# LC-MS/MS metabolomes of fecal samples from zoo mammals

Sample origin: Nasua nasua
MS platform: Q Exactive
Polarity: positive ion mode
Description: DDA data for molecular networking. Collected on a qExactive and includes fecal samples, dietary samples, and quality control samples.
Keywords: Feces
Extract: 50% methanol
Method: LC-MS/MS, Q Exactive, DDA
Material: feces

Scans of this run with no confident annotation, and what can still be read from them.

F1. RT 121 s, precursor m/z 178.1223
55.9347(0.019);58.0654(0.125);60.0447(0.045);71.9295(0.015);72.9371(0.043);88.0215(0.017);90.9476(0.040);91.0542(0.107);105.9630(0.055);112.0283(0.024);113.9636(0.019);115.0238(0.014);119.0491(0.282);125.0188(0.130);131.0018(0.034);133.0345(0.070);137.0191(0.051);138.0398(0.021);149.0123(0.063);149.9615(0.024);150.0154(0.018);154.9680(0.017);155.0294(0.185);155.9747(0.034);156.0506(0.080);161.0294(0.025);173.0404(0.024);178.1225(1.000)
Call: Best ion formula, uncertain: C11H16NO+.

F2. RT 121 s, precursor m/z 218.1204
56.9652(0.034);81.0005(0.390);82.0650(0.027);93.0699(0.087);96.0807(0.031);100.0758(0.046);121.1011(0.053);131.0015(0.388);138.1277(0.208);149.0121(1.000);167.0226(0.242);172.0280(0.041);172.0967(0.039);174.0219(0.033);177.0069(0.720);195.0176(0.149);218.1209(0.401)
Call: Best ion formula, uncertain: C10H20NO2S+. Some main peaks are unassigned, so the spectrum may be mixed.

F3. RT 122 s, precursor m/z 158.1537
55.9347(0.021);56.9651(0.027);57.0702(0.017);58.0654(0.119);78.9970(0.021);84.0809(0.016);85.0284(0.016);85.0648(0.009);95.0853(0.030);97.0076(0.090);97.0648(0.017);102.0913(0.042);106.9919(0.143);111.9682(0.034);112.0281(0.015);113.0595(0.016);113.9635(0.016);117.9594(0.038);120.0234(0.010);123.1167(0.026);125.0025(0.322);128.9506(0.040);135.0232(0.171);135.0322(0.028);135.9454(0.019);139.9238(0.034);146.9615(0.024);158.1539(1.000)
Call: Best ion formula, uncertain: C9H20NO+. A better scan would help confirm this.

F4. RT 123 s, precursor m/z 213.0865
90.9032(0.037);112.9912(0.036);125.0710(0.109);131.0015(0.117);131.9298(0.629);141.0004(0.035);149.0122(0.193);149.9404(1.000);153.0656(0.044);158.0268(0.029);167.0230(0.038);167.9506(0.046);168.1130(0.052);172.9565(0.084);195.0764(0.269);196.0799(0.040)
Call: Ion formula C9H13N2O4+; adduct and structure open. A better scan would help confirm this. Some main peaks are unassigned, so the spectrum may be mixed.

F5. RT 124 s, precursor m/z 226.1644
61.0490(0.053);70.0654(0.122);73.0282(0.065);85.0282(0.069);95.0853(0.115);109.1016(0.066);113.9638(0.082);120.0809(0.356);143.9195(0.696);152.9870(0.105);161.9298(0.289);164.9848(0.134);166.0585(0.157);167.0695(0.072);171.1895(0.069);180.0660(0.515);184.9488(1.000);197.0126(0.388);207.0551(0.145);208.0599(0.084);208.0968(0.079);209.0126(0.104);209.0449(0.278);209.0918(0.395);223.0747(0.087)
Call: By mass alone: 109.1016 C8H13+, 70.0654 C4H8N+. Formula: undetermined. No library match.

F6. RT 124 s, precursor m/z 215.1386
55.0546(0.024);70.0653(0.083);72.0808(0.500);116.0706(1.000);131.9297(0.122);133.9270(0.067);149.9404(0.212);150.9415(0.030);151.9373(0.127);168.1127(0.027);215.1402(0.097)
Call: Likely Valylproline, CC(C)C(N)C(=O)N1CCCC1C(=O)O or a close isomer (C10H18N2O3, [M+H]+). Class: Carboxylic acids and derivatives. Estimated probability 0.74.
Candidates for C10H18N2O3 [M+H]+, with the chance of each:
Valylproline, CC(C)C(N)C(=O)N1CCCC1C(=O)O 0.74
none of these 0.26
Peak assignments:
70.0653 = C4H8N+
72.0808 = C4H10N+
116.0706 = C5H10NO2+ loss of C5H9NO
215.1402 = C10H19N2O3+ (precursor)

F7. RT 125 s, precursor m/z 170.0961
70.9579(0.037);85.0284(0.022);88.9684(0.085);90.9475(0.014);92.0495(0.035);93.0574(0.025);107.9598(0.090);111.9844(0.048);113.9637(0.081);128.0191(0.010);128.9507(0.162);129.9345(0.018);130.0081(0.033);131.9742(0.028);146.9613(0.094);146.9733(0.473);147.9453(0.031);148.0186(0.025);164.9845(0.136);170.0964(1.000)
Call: Best ion formula, uncertain: C12H12N+.

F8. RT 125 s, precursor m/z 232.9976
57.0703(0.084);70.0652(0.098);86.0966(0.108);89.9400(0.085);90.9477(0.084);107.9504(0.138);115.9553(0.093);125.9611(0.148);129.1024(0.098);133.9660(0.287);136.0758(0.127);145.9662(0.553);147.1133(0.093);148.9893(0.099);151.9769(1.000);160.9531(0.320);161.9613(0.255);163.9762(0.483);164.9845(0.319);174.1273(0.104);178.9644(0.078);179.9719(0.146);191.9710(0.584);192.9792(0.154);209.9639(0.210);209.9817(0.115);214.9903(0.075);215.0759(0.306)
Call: Likely inorganic or metal-containing ion. Estimated probability 0.80.
